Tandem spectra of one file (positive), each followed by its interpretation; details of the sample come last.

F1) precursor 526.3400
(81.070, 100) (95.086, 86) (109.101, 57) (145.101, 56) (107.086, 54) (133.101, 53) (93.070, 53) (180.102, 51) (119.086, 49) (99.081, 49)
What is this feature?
By mass alone: 145.101 C11H13+, 119.086 C9H11+, 109.101 C8H13+, 107.086 C8H11+, 95.086 C7H11+, 93.070 C7H9+, 81.070 C6H9+. Ranked ion formulas (unconfirmed): C28H48NO8+ (100% of fragment height). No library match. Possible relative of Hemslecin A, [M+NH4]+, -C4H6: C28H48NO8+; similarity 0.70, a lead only. RT 239 s.

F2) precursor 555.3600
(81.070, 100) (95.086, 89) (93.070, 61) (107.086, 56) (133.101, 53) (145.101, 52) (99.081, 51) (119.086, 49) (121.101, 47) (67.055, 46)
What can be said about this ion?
By mass alone: 145.101 C11H13+, 119.086 C9H11+, 107.086 C8H11+, 95.086 C7H11+, 93.070 C7H9+, 81.070 C6H9+, 67.055 C5H7+. Formula: undetermined. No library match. RT 249 s.

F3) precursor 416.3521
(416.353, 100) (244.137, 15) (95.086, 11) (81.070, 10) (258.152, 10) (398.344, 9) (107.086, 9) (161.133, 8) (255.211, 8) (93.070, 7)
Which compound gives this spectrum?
The ion is C27H46NO2+. Estimated probability 1.00. RT 251 s.
Peak assignments: 81.070 = C6H9+; 93.070 = C7H9+; 95.086 = C7H11+; 107.086 = C8H11+; 161.133 = C12H17+; 255.211 = C19H27+; 398.344 = C27H44NO+ loss of H2O; 416.353 = C27H46NO2+ precursor

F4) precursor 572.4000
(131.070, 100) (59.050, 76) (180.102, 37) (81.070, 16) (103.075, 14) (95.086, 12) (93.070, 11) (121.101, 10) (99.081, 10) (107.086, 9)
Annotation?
The ion is C27H58NO11+. This scan alone may not settle the call. Estimated probability 0.96. RT 252 s.
Peak assignments: 59.050 = C3H7O+; 81.070 = C6H9+; 93.070 = C7H9+; 95.086 = C7H11+; 99.081 = C6H11O+; 103.075 = C5H11O2+; 107.086 = C8H11+; 131.070 = C6H11O3+; 180.102 = C10H14NO2+

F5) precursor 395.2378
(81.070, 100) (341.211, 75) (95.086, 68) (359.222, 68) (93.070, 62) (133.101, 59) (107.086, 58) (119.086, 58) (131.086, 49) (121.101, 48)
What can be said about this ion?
By mass alone: 131.086 C10H11+, 119.086 C9H11+, 107.086 C8H11+, 95.086 C7H11+, 93.070 C7H9+, 81.070 C6H9+. Formula: undetermined. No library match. RT 262 s.

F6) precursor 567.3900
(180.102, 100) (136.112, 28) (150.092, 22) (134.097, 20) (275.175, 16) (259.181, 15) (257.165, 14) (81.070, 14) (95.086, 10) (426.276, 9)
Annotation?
By mass alone: 136.112 C9H14N+, 134.097 C9H12N+, 95.086 C7H11+, 81.070 C6H9+. Formula: undetermined. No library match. RT 263 s.

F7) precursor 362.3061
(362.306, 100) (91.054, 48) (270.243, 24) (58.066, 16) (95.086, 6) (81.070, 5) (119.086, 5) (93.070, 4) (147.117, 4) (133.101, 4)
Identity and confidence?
Likely C[N+](C)(CCCCCCCCCCCCCC(=O)O)Cc1ccccc1 or a close isomer (C23H40NO2, [M]+). Likely class: Benzene and substituted derivatives. Estimated probability 0.74. RT 266 s.
Chance of each structure for C23H40NO2 [M]+: C[N+](C)(CCCCCCCCCCCCCC(=O)O)Cc1ccccc1: 74%; none of these: 26%
Peak assignments: 58.066 = C3H8N+; 81.070 = C6H9+; 91.054 = C7H7+; 93.070 = C7H9+; 95.086 = C7H11+; 119.086 = C9H11+; 270.243 = C16H32NO2+ loss of C7H8; 362.306 = C23H40NO2+ precursor

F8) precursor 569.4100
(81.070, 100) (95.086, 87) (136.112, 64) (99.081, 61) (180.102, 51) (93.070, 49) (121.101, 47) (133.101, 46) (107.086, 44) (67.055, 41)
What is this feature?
By mass alone: 136.112 C9H14N+, 107.086 C8H11+, 95.086 C7H11+, 93.070 C7H9+, 81.070 C6H9+, 67.055 C5H7+. Ranked ion formulas (unconfirmed): C38H53N2O2+ (100% of fragment height). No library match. RT 268 s.

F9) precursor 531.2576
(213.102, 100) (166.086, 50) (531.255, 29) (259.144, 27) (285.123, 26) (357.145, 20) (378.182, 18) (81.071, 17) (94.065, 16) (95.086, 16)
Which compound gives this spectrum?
By mass alone: 95.086 C7H11+, 94.065 C6H8N+. Formula: undetermined. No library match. RT 268 s.

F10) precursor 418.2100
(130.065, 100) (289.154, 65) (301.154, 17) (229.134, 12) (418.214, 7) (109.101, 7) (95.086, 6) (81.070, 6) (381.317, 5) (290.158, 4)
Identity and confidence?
C25H28N3O3+; most likely C25H27N3O3 as [M+H]+. No structure assigned. Estimated probability 0.84. RT 274 s.
Peak assignments: 81.070 = C6H9+; 95.086 = C7H11+; 109.101 = C8H13+; 130.065 = C9H8N+; 229.134 = C14H17N2O+; 289.154 = C16H21N2O3+; 301.154 = C17H21N2O3+; 418.214 = C25H28N3O3+ precursor

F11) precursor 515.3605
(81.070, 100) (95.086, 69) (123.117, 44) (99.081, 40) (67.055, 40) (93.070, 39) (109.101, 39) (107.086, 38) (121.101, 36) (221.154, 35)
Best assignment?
By mass alone: 123.117 C9H15+, 109.101 C8H13+, 107.086 C8H11+, 95.086 C7H11+, 93.070 C7H9+, 81.070 C6H9+, 67.055 C5H7+. Ranked ion formulas (unconfirmed): C28H51O8+ (100% of fragment height). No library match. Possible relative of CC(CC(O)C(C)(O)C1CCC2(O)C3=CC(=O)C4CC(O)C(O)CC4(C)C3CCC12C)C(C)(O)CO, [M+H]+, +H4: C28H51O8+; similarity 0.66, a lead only. RT 275 s.

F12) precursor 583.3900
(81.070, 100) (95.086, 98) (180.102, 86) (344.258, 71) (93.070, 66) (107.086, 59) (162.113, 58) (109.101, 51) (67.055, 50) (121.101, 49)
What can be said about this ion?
By mass alone: 109.101 C8H13+, 107.086 C8H11+, 95.086 C7H11+, 93.070 C7H9+, 81.070 C6H9+, 67.055 C5H7+. Formula: undetermined. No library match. RT 276 s.

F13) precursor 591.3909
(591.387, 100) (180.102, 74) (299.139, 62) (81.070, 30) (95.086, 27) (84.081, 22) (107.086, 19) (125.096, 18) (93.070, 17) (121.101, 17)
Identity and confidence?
Ion formula probably C35H51N4O4+. This scan alone may not settle the call. Estimated probability 0.57. RT 278 s.
Chance of each structure for C35H50N4O4 [M+H]+: C=CCCc1cc(C)nc(OC)c1CNC(=O)c1cccc(N(CC)C2CCC(NC(=O)OC(C)(C)C)CC2)c1CC=C: 16%; C=CCCc1cc(C)nc(OC)c1CNC(=O)c1cccc(N(CC)C2CCC(N(C(=O)O)C(C)(C)C)CC2)c1CC=C: 13%; none of these: 71%
Peak assignments: 81.070 = C6H9+; 84.081 = C5H10N+; 93.070 = C7H9+; 95.086 = C7H11+; 107.086 = C8H11+; 125.096 = C8H13O+; 180.102 = C10H14NO2+; 299.139 = C17H19N2O3+; 591.387 = C35H51N4O4+ precursor

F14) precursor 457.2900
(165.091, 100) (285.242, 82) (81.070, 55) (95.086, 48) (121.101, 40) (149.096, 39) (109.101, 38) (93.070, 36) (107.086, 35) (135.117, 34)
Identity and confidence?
By mass alone: 109.101 C8H13+, 107.086 C8H11+, 95.086 C7H11+, 93.070 C7H9+, 81.070 C6H9+. Ranked ion formulas (unconfirmed): C23H41N2O7+ (96% of fragment height). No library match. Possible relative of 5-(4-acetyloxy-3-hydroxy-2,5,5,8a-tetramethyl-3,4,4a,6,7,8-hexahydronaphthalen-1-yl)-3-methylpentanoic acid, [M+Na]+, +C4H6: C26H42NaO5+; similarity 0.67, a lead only. RT 286 s.

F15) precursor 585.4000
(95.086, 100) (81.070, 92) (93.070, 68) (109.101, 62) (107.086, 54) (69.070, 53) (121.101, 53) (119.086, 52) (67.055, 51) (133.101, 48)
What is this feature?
By mass alone: 119.086 C9H11+, 109.101 C8H13+, 107.086 C8H11+, 95.086 C7H11+, 93.070 C7H9+, 81.070 C6H9+, 69.070 C5H9+, 67.055 C5H7+. Ranked ion formulas (unconfirmed): C32H57O9+ (96% of fragment height). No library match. RT 286 s.

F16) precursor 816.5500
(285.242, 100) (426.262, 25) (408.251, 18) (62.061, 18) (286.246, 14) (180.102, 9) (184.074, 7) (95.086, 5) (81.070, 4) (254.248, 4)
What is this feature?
By mass alone: 95.086 C7H11+, 62.061 C2H8NO+. Formula: undetermined. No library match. RT 287 s.

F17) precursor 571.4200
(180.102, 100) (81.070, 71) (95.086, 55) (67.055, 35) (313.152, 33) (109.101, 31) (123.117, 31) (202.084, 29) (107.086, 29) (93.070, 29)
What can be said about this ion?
By mass alone: 123.117 C9H15+, 109.101 C8H13+, 107.086 C8H11+, 95.086 C7H11+, 93.070 C7H9+, 81.070 C6H9+, 67.055 C5H7+. Formula: undetermined. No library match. RT 288 s.

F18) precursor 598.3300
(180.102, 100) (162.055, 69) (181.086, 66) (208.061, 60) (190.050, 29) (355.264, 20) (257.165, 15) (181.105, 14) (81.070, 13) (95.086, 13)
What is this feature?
By mass alone: 95.086 C7H11+, 81.070 C6H9+. Formula: undetermined. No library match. RT 292 s.

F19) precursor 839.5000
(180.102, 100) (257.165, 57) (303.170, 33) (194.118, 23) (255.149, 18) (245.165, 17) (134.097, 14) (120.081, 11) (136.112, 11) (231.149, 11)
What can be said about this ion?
By mass alone: 136.112 C9H14N+, 134.097 C9H12N+, 120.081 C8H10N+. Formula: undetermined. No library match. RT 294 s.

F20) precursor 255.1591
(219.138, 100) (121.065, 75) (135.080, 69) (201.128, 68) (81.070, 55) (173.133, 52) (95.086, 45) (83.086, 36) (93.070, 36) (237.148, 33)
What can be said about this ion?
C14H23O4+; most likely C14H22O4 as [M+H]+. No structure assigned. Estimated probability 0.88. RT 295 s.
Peak assignments: 81.070 = C6H9+; 83.086 = C6H11+; 93.070 = C7H9+; 95.086 = C7H11+; 121.065 = C8H9O+; 135.080 = C9H11O+; 173.133 = C13H17+ loss of CH6O4; 201.128 = C14H17O+ loss of 3 H2O; 219.138 = C14H19O2+ loss of 2 H2O; 237.148 = C14H21O3+ loss of H2O

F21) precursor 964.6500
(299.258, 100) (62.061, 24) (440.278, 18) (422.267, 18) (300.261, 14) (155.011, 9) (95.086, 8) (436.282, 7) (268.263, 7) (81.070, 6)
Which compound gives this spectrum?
By mass alone: 95.086 C7H11+, 81.070 C6H9+, 62.061 C2H8NO+. Formula: undetermined. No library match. RT 301 s.

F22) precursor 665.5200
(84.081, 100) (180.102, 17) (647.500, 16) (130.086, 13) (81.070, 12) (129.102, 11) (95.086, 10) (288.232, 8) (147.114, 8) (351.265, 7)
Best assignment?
By mass alone: 95.086 C7H11+, 84.081 C5H10N+, 81.070 C6H9+. Commonly read as 84.081 (lysine or pipecolate immonium), though other structures fit. Formula: undetermined. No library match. RT 303 s.

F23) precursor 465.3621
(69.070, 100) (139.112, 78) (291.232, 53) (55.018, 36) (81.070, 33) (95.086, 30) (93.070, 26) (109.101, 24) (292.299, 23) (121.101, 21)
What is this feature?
By mass alone: 109.101 C8H13+, 95.086 C7H11+, 93.070 C7H9+, 81.070 C6H9+, 69.070 C5H9+, 55.018 C3H3O+. Formula: undetermined. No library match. RT 315 s.

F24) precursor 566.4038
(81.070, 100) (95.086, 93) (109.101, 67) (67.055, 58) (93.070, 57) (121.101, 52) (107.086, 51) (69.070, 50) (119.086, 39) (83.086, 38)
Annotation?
Ion formula probably C32H56NO7+. Estimated probability 0.84. RT 322 s.
Peak assignments: 67.055 = C5H7+; 69.070 = C5H9+; 81.070 = C6H9+; 83.086 = C6H11+; 93.070 = C7H9+; 95.086 = C7H11+; 107.086 = C8H11+; 109.101 = C8H13+; 119.086 = C9H11+

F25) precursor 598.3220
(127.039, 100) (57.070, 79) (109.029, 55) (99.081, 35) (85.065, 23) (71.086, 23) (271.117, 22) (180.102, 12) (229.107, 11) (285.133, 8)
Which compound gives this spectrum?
Ion formula probably C30H48NO11+. Estimated probability 0.57. RT 324 s.
Peak assignments: 57.070 = C4H9+; 71.086 = C5H11+; 85.065 = C5H9O+; 99.081 = C6H11O+; 109.029 = C6H5O2+; 127.039 = C6H7O3+; 180.102 = C10H14NO2+; 229.107 = C11H17O5+; 271.117 = C13H19O6+; 285.133 = C14H21O6+

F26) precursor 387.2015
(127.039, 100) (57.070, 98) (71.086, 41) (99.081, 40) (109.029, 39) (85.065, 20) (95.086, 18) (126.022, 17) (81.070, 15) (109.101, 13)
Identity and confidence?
Ion formula probably C19H31O8+. Estimated probability 0.69. RT 325 s.
Peak assignments: 57.070 = C4H9+; 71.086 = C5H11+; 81.070 = C6H9+; 85.065 = C5H9O+; 95.086 = C7H11+; 99.081 = C6H11O+; 109.029 = C6H5O2+; 109.101 = C8H13+; 127.039 = C6H7O3+

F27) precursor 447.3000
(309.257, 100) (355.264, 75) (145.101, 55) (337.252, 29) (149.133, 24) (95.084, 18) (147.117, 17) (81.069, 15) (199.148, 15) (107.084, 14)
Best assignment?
By mass alone: 149.133 C11H17+, 145.101 C11H13+. Formula: undetermined. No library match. RT 325 s.

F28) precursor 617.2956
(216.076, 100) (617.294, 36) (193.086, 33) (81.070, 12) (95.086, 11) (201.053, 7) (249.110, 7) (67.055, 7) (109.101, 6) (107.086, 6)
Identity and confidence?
Ion formula probably C31H46NaO11+. Another ion of the same compound would help confirm this. Estimated probability 0.70. RT 329 s.
Peak assignments: 67.055 = C5H7+; 81.070 = C6H9+; 95.086 = C7H11+; 107.086 = C8H11+; 109.101 = C8H13+; 193.086 = C11H13O3+; 201.053 = C10H10NaO3+; 216.076 = C11H13NaO3+•; 249.110 = C12H18NaO4+; 617.294 = C31H46NaO11+ precursor

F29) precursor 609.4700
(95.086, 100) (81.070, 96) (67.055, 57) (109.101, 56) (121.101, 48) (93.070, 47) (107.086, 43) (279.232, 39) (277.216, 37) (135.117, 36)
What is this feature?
Ion formula probably C36H65O7+. Another ion of the same compound would help confirm this. Estimated probability 0.50. RT 332 s.
Peak assignments: 67.055 = C5H7+; 81.070 = C6H9+; 93.070 = C7H9+; 95.086 = C7H11+; 107.086 = C8H11+; 109.101 = C8H13+; 277.216 = C18H29O2+; 279.232 = C18H31O2+

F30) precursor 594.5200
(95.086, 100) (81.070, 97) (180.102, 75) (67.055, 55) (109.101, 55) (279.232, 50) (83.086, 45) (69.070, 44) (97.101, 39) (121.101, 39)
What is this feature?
By mass alone: 109.101 C8H13+, 97.101 C7H13+, 95.086 C7H11+, 83.086 C6H11+, 81.070 C6H9+, 69.070 C5H9+, 67.055 C5H7+. Ranked ion formulas (unconfirmed): C35H68N3O4+ (100% of fragment height). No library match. RT 333 s.

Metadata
Instrument: Q Exactive
Sample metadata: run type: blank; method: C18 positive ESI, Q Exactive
Title: Amerindians UrbanizationGradient
Keywords: feces, urine, skin, urban
MassIVE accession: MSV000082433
